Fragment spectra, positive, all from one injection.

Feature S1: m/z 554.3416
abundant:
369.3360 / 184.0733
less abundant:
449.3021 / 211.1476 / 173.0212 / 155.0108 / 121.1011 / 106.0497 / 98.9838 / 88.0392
A weak lead: LPS 20:0, C26H52NO9P, [M+H]+. (p = 0.58). Observed at 905 s.
Peaks:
  88.0392 C3H6NO2+
  98.9838 H4O4P+
  106.0497 C3H8NO3+
  121.1011 C9H13+
  155.0108 C3H8O5P+
  173.0212 C3H10O6P+
  211.1476 C16H19+
  369.3360 C23H45O3+
  449.3021 C23H46O6P+

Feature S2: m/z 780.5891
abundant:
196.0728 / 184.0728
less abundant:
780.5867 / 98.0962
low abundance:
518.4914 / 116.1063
Ion formula probably C45H83NO7P+. Observed at 1093 s.
Peaks:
  98.0962 C6H12N+
  196.0728 C6H15NO4P+
  780.5867 C45H83NO7P+ (precursor)

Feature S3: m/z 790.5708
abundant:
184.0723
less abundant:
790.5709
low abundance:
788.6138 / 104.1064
Ion formula probably C46H81NO7P+. Class: Glycerophospholipids. (p = 0.56). Observed at 1189 s.
Peaks:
  104.1064 C5H14NO+
  790.5709 C46H81NO7P+ (precursor)

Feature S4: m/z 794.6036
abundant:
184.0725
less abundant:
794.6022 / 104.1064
Probably PC O-38:5, C46H84NO7P, as [M+H]+. (p = 0.72). Observed at 1264 s.
Peaks:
  104.1064 C5H14NO+
  794.6022 C46H85NO7P+ (precursor)

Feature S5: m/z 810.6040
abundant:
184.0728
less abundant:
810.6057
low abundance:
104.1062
[M+H]+ of PC 38:4, C46H84NO8P. (p = 0.98). Observed at 1354 s.
Peaks:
  104.1062 C5H14NO+
  810.6057 C46H85NO8P+ (precursor)

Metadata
Organism or sample type: Orbicella faveolata
Mass spectrometer: impact II
Study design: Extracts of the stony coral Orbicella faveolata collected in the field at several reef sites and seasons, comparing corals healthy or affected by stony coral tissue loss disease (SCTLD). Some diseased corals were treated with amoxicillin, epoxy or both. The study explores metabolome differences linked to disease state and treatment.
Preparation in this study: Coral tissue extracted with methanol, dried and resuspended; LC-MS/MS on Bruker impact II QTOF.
Material: coral tissue extract
Time: Fall
Setting: Looe
Health: healthy (SCTLD absent)
Dataset: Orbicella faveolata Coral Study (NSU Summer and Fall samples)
